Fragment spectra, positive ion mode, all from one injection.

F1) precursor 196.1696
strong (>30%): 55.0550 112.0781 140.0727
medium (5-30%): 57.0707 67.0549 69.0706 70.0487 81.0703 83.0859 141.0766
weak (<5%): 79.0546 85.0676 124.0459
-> Ion formula C12H22NO+; adduct and structure open. This scan alone may not settle the call. Some main peaks are unassigned, so the spectrum may be mixed. RT = 135 s

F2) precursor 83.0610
strong (>30%): 83.0610 [C4H7N2+ precursor]
medium (5-30%): 55.0550 56.0504 [C3H6N+ (loss of HCN)]
weak (<5%): 53.0031
-> C4H7N2+; most likely C4H6N2 as [M+H]+. No structure assigned. RT = 148 s.
Structure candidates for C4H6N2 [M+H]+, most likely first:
- Fomepizole, Cc1cn[nH]c1 0.19
- 4-methylimidazole, Cc1cnc[nH]1 0.06
- 1-Methylimidazole, Cn1ccnc1 0.05
- 2-Methylimidazole, Cc1ncc[nH]1 0.04
- none of these 0.66

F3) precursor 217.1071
strong (>30%): 53.0395 [C4H5+] 95.0496 [C6H7O+] 105.0450 142.9961 155.0700 [C8H11O3+ (loss of C2H6O2)] 160.0223 173.0809 [C8H13O4+ (loss of C2H4O)] 217.1069 [C10H17O5+ precursor]
medium (5-30%): 55.0552 [C4H7+] 57.0707 [C4H9+] 83.0498 [C5H7O+] 96.0530 111.0441 [C6H7O2+] 129.0547 [C6H9O3+ (loss of C4H8O2)]
-> [M+H]+ of C10H16O5; a weak lead is Lactone G (AA-DEG), O=C1CCCCC(=O)OCCOCCO1 or something close to it. RT = 147 s.
Structure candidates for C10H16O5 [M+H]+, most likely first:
- Lactone G (AA-DEG), O=C1CCCCC(=O)OCCOCCO1 0.28
- none of these 0.72

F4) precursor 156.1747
strong (>30%): 58.0660 156.1746 [C10H22N+ precursor]
medium (5-30%): 55.0552 [C4H7+] 67.0550 [C5H7+ (loss of C5H15N)] 69.0706 [C5H9+ (loss of C5H13N)] 72.9379
weak (<5%): 72.0815 83.0859 [C6H11+ (loss of C4H11N)] 86.0969 97.0651 109.1014 113.9639 114.0917 131.9742
-> Tentative composition C10H22N+. This scan alone may not settle the call. RT = 131 s

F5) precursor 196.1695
strong (>30%): 196.1694 [C12H22NO+ precursor]
medium (5-30%): 55.0551 [C4H7+] 67.0550 [C5H7+] 81.0705 [C6H9+] 140.0727
weak (<5%): 69.0706 [C5H9+] 70.0489 79.0548 [C6H7+] 83.0859 [C6H11+] 84.0449 [C4H6NO+] 85.0674 93.0701 [C7H9+] 95.0859 [C7H11+] 112.0781
-> C12H22NO+; most likely C12H21NO as [M+H]+. No structure assigned. RT = 136 s.
Structure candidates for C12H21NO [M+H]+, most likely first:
- 5-[(E)-oct-1-enyl]pyrrolidin-2-one, CCCCCCC=CC1CCC(=O)N1 0.16
- none of these 0.84

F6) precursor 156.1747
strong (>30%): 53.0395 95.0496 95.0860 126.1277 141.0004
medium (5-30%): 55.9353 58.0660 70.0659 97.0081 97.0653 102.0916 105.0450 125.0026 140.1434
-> Tentative composition C10H22N+. Some main peaks are unassigned, so the spectrum may be mixed. RT = 136 s

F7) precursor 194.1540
strong (>30%): 194.1539 [C12H20NO+ precursor]
medium (5-30%): 89.0602 135.0440
weak (<5%): 58.0660 [C3H8N+] 67.0549 [C5H7+] 70.0658 [C4H8N+] 79.0547 [C6H7+] 81.0704 [C6H9+] 84.0813 [C5H10N+] 93.0702 [C7H9+] 95.0860 [C7H11+ (loss of C5H9NO)] 98.0606 [C5H8NO+ (loss of C7H12)] 107.0495 [C7H7O+ (loss of C5H13N)] 130.0170
-> Tentative composition C12H20NO+. This spectrum alone may not be enough to confirm it. RT = 146 s.
Structure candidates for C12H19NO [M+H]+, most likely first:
- 1-azatricyclo[7.3.1.05,13]tridecan-2-one, O=C1CCC2CCCC3CCCN1C32 0.12
- none of these 0.88

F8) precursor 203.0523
strong (>30%): 186.0497 [C12H10S+•] 203.0524 [C12H11OS+ precursor]
medium (5-30%): 69.0455 97.0114 [C5H5S+] 109.0109 [C6H5S+ (loss of C6H6O)] 125.0057 [C6H5OS+ (loss of C6H6)] 185.0420 [C12H9S+ (loss of H2O)]
weak (<5%): 55.0550 [C4H7+] 68.0251 78.0468 95.0497 [C6H7O+] 185.0745 187.0528 187.0961
-> [M+H]+ of C12H10OS; best candidate, uncertain: Diphenylsulfoxide, [O-][S+](c1ccccc1)c1ccccc1. Likely class: Benzene and substituted derivatives. RT = 132 s.
Structure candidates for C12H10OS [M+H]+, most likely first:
- Diphenylsulfoxide, [O-][S+](c1ccccc1)c1ccccc1 0.58
- none of these 0.42

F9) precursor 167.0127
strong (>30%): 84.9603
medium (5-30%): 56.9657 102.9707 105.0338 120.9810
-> Reads as inorganic or metal-containing ion. RT = 132 s

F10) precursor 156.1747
strong (>30%): 156.1747 [C10H22N+ precursor]
medium (5-30%): 55.0551 [C4H7+] 58.0660 67.0551 [C5H7+ (loss of C5H15N)] 69.0707 [C5H9+ (loss of C5H13N)] 71.0499 72.9379 86.0607 97.0653
weak (<5%): 72.0814 86.0971 113.9641 114.0915 131.9744
-> Tentative composition C10H22N+. This scan alone may not settle the call. RT = 141 s

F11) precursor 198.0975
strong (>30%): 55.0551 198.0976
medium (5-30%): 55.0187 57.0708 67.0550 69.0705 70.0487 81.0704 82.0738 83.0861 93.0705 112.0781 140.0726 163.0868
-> Not annotated. RT = 135 s

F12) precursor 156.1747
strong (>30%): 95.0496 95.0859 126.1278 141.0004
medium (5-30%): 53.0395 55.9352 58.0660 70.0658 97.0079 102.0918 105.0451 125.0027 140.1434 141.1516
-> Tentative composition C10H22N+. Some main peaks are unassigned, so the spectrum may be mixed. RT = 145 s

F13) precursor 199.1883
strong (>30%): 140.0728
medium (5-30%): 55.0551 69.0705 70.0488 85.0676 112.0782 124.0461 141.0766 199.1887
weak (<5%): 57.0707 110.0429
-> Tentative composition C12H24NO+. The selected precursor is its M+1 isotope peak. RT = 138 s

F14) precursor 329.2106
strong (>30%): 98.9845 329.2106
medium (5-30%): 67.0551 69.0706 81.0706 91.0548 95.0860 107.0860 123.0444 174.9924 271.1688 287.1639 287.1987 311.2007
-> C21H29O3+; most likely C21H28O3 as [M+H]+. No structure assigned. RT = 146 s

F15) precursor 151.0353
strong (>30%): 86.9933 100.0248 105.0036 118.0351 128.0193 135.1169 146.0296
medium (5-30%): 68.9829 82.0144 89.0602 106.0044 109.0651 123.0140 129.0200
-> Probably not a sample metabolite as such: magnesium adduct ion, MgC5H7N2O2+. This scan alone may not settle the call. RT = 143 s

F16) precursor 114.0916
strong (>30%): 114.0916 [C6H12NO+ precursor]
medium (5-30%): 55.0551 [C4H7+ (loss of C2H5NO)] 69.0707 [C5H9+ (loss of CH3NO)] 79.0549 [C6H7+ (loss of H2O + NH3)]
weak (<5%): 58.0660 [C3H8N+ (loss of C3H4O)] 70.0657 [C4H8N+ (loss of C2H4O)] 71.0863 [C5H11+ (loss of HNCO)] 72.0814 [C4H10N+ (loss of C2H2O)] 86.0606 [C4H8NO+ (loss of C2H4)] 96.0813 [C6H10N+ (loss of H2O)] 97.0651 [C6H9O+ (loss of NH3)] 97.1018
-> [M+H]+ of C6H11NO; best candidate, uncertain: Caprolactam, OC1=NCCCCC1. RT = 146 s.
Structure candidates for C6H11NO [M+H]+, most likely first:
- Caprolactam, OC1=NCCCCC1 0.54
- Cyclohexanone oxime, ON=C1CCCCC1 0.07
- none of these 0.39

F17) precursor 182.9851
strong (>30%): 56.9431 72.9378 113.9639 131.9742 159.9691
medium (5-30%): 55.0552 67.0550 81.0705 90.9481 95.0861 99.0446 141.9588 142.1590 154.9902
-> Unknown. RT = 140 s

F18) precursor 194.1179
strong (>30%): 89.0602 107.0495 [C7H7O+ (loss of C4H9NO)] 135.0440 [C8H7O2+ (loss of C3H9N)] 194.1173 [C11H16NO2+ precursor]
medium (5-30%): 58.0659 [C3H8N+] 67.0550 [C5H7+] 70.0659 [C4H8N+] 79.0547 [C6H7+] 81.0704 [C6H9+] 93.0704 [C7H9+] 98.0605 [C5H8NO+ (loss of C6H8O)] 129.0203 130.0167 138.0659
-> Tentative composition C11H16NO2+. This scan alone may not settle the call. RT = 136 s

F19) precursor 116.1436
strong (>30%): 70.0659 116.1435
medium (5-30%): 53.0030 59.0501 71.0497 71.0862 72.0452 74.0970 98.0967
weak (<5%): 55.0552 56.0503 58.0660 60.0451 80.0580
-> Tentative composition C7H18N+. This spectrum alone may not be enough to confirm it. RT = 140 s

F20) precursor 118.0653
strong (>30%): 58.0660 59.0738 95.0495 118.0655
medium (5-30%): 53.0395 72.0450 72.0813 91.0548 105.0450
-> Ion formula C8H8N+; adduct and structure open. RT = 134 s

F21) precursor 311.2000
strong (>30%): 223.1117 [C16H15O+ (loss of C5H12O)] 311.2003 [C21H27O2+ precursor]
medium (5-30%): 57.0707 [C4H9+] 71.0862 [C5H11+] 100.1128 203.0882 293.1886
weak (<5%): 165.0703 [C13H9+] 294.1985 [C21H26O+•]
-> [M+H]+ of C21H26O2; a weak lead is Cannabinol, CCCCCc1cc(O)c2c(c1)OC(C)(C)c1ccc(C)cc1-2 or something close to it. RT = 131 s.
Structure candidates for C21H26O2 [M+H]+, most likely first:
- Cannabinol, CCCCCc1cc(O)c2c(c1)OC(C)(C)c1ccc(C)cc1-2 0.33
- 6,6,10-trimethyl-3-pentylbenzo[c]chromen-1-ol, CCCCCc1cc(O)c2c(c1)OC(C)(C)c1cccc(C)c1-2 0.04
- none of these 0.63

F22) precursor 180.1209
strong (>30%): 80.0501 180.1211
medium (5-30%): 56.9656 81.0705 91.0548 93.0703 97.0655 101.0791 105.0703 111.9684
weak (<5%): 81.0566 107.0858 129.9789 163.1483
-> Not annotated. RT = 132 s

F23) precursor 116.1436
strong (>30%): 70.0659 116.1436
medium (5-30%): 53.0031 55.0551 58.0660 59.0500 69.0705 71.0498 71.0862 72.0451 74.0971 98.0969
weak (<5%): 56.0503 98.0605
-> Tentative composition C7H18N+. This spectrum alone may not be enough to confirm it. RT = 130 s

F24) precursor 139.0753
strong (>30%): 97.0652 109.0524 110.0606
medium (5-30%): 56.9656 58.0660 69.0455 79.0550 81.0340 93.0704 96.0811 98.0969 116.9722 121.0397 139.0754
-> C8H11O2+; most likely C8H10O2 as [M+H]+. No structure assigned. RT = 132 s

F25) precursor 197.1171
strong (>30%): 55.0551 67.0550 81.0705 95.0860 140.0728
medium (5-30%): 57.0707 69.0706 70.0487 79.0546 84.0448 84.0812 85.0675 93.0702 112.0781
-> Small ions: 95.0860 C7H11+, 93.0702 C7H9+, 79.0546 C6H7+. RT = 140 s

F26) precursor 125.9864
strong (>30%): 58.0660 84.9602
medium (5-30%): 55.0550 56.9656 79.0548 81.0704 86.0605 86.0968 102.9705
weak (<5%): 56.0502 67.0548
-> Not annotated. RT = 138 s

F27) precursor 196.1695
strong (>30%): 196.1695 [C12H22NO+ precursor]
medium (5-30%): 55.0551 [C4H7+] 67.0550 [C5H7+] 81.0704 [C6H9+]
weak (<5%): 57.0707 [C4H9+] 69.0707 [C5H9+] 70.0658 [C4H8N+] 79.0547 [C6H7+] 83.0859 [C6H11+] 84.0450 [C4H6NO+] 84.0815 [C5H10N+] 93.0703 [C7H9+] 95.0860 [C7H11+] 140.0731
-> C12H22NO+; most likely C12H21NO as [M+H]+. No structure assigned. RT = 145 s.
Structure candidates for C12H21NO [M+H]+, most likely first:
- 5-[(E)-oct-1-enyl]pyrrolidin-2-one, CCCCCCC=CC1CCC(=O)N1 0.16
- none of these 0.84

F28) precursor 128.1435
strong (>30%): 128.1434 [C8H18N+ precursor]
medium (5-30%): 55.0551 [C4H7+ (loss of C4H11N)] 58.0660 [C3H8N+ (loss of C5H10)]
weak (<5%): 69.0707 [C5H9+ (loss of C3H9N)] 81.0704 83.0861 [C6H11+ (loss of C2H7N)] 86.0605 86.0968 [C5H12N+ (loss of C3H6)] 98.0966 [C6H12N+ (loss of C2H6)] 100.0247 100.0759 105.0036 110.0966 112.0758
-> C8H18N+; most likely C8H17N as [M+H]+. No structure assigned. RT = 133 s.
Structure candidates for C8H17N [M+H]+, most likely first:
- N-ethylhex-2-en-1-amine, CCCC=CCNCC 0.21
- N-Ethyl-hexahydro-1H-azepine, CCN1CCCCCC1 0.05
- N-Ethylcyclohexylamine, CCNC1CCCCC1 0.03
- none of these 0.71

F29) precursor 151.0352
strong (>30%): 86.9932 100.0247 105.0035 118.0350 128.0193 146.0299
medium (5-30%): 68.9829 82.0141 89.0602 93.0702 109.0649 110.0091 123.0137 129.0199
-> Probably not a sample metabolite as such: magnesium adduct ion, MgC5H7N2O2+. RT = 134 s

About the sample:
Species named by the depositors: Water
Material: drinking water passive sampler extract
Method: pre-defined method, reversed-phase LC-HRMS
